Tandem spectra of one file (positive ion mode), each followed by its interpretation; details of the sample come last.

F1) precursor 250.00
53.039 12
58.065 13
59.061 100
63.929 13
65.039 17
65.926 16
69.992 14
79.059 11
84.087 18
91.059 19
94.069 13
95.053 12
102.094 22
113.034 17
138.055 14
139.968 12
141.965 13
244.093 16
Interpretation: Likely inorganic or metal-containing ion. This scan alone may not settle the call. Estimated probability 0.78. It comes off at 7.0 min.

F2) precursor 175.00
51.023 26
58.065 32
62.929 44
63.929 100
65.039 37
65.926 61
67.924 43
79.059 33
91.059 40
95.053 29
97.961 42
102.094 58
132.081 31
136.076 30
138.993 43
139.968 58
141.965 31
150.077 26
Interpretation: Likely inorganic or metal-containing ion. This scan alone may not settle the call. Estimated probability 0.78. It comes off at 7.0 min.

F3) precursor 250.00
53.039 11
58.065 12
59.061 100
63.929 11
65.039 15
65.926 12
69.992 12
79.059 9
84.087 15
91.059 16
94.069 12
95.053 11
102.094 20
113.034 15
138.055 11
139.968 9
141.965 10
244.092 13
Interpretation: Likely inorganic or metal-containing ion. This scan alone may not settle the call. Estimated probability 0.78. It comes off at 7.0 min.

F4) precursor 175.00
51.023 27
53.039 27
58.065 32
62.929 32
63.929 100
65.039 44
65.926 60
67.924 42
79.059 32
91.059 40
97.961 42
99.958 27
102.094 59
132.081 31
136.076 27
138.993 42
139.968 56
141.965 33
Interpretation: Likely inorganic or metal-containing ion. This scan alone may not settle the call. Estimated probability 0.78. It comes off at 7.0 min.

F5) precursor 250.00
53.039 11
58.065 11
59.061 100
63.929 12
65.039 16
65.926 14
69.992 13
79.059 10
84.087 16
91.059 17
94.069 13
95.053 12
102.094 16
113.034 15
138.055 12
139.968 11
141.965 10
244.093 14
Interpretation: Likely inorganic or metal-containing ion. This scan alone may not settle the call. Estimated probability 0.78. It comes off at 7.0 min.

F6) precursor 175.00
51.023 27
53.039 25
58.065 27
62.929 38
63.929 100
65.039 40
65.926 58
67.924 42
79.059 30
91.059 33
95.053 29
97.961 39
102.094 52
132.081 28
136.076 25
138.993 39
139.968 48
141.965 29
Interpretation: Likely inorganic or metal-containing ion. This scan alone may not settle the call. Estimated probability 0.78. It comes off at 7.0 min.

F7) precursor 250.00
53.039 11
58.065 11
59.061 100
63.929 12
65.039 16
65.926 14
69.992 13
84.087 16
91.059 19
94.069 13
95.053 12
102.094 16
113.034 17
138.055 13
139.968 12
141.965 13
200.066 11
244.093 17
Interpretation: Likely inorganic or metal-containing ion. This scan alone may not settle the call. Estimated probability 0.78. It comes off at 7.0 min.

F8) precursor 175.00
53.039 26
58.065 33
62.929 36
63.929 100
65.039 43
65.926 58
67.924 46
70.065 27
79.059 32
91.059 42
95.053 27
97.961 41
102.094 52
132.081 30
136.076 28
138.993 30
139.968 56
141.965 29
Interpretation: Likely inorganic or metal-containing ion. This scan alone may not settle the call. Estimated probability 0.78. It comes off at 7.0 min.

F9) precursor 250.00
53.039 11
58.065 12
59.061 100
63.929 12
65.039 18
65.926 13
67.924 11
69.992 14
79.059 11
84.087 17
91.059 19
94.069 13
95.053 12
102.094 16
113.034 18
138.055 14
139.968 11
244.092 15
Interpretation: Likely inorganic or metal-containing ion. This scan alone may not settle the call. Estimated probability 0.78. It comes off at 7.0 min.

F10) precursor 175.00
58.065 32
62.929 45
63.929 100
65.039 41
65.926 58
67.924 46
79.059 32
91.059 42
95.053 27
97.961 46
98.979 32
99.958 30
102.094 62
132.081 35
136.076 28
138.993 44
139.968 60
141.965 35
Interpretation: Likely inorganic or metal-containing ion. This scan alone may not settle the call. Estimated probability 0.78. It comes off at 7.0 min.

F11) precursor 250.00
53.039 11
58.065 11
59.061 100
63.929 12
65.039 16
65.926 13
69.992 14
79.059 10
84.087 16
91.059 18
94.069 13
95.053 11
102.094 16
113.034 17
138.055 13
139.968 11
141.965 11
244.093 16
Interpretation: Likely inorganic or metal-containing ion. This scan alone may not settle the call. Estimated probability 0.78. It comes off at 7.0 min.

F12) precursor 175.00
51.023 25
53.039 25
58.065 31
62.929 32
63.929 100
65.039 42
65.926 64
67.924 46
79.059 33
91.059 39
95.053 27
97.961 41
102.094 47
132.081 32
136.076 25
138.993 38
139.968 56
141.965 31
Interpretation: Likely inorganic or metal-containing ion. This scan alone may not settle the call. Estimated probability 0.78. It comes off at 7.0 min.

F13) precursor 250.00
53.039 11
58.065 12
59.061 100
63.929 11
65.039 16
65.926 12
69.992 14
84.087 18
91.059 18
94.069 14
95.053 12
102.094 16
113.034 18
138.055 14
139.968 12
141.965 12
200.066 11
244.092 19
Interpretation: Likely inorganic or metal-containing ion. This scan alone may not settle the call. Estimated probability 0.78. It comes off at 7.0 min.

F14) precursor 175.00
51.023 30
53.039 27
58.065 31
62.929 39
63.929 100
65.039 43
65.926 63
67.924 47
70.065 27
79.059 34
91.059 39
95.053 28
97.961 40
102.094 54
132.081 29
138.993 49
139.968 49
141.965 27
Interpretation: Likely inorganic or metal-containing ion. This scan alone may not settle the call. Estimated probability 0.78. It comes off at 7.0 min.

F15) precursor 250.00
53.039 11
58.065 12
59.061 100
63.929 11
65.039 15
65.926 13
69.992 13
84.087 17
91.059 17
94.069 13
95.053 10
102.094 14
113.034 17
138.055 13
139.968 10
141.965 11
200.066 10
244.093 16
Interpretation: Likely inorganic or metal-containing ion. This scan alone may not settle the call. Estimated probability 0.78. It comes off at 7.0 min.

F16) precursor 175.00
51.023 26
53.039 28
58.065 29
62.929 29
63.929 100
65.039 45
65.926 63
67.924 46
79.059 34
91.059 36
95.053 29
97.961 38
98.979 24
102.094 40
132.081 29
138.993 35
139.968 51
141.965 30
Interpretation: Likely inorganic or metal-containing ion. This scan alone may not settle the call. Estimated probability 0.78. It comes off at 7.0 min.

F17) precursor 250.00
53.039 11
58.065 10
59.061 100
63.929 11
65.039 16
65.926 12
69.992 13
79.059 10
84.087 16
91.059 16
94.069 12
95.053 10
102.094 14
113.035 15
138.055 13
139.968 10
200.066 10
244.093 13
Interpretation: Likely inorganic or metal-containing ion. This scan alone may not settle the call. Estimated probability 0.78. It comes off at 7.0 min.

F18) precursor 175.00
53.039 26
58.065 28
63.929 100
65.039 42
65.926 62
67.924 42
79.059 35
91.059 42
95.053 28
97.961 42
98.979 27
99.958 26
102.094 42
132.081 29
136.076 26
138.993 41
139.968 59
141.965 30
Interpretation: Likely inorganic or metal-containing ion. This scan alone may not settle the call. Estimated probability 0.78. It comes off at 7.0 min.

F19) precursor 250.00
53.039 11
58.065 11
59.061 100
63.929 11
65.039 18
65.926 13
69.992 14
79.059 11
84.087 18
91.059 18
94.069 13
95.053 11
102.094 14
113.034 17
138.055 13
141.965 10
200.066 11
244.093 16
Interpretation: Likely inorganic or metal-containing ion. This scan alone may not settle the call. Estimated probability 0.78. It comes off at 7.0 min.

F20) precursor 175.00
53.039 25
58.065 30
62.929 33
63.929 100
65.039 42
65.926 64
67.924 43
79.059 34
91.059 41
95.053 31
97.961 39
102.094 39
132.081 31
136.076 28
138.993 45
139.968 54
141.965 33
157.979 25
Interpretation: Likely inorganic or metal-containing ion. This scan alone may not settle the call. Estimated probability 0.78. It comes off at 7.1 min.

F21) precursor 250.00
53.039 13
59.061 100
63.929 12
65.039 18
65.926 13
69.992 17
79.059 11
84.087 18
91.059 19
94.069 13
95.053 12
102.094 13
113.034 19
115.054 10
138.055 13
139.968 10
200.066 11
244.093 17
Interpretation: Likely inorganic or metal-containing ion. This scan alone may not settle the call. Estimated probability 0.78. It comes off at 7.1 min.

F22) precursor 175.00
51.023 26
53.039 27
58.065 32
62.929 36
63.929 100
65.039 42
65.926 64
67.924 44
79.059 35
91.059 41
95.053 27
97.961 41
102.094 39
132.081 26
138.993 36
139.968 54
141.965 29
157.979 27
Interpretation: Likely inorganic or metal-containing ion. This scan alone may not settle the call. Estimated probability 0.78. It comes off at 7.1 min.

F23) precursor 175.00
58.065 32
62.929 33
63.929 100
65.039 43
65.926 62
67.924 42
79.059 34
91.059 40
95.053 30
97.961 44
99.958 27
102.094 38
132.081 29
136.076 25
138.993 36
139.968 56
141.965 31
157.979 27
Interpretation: Likely inorganic or metal-containing ion. This scan alone may not settle the call. Estimated probability 0.78. It comes off at 7.1 min.

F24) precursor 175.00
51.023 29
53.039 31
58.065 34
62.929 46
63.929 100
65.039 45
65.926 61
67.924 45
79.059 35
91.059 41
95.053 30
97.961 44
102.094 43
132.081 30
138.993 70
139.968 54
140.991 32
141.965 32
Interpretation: Likely inorganic or metal-containing ion. This scan alone may not settle the call. Estimated probability 0.78. It comes off at 7.1 min.

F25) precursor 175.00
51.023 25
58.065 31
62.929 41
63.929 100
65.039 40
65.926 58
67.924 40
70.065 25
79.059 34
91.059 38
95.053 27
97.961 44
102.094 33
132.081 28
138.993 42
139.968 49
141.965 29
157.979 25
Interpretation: Likely inorganic or metal-containing ion. This scan alone may not settle the call. Estimated probability 0.78. It comes off at 7.1 min.

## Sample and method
Source given for the study: Air samples (PM2.5)
MS platform: Q Exactive HF-X
Extract: water (water-soluble organic compounds)
Material: PM2.5 air particulate
Data set: MCOH LC-Orbitrap HRMS ESI+ WSOC Dataset
Keywords: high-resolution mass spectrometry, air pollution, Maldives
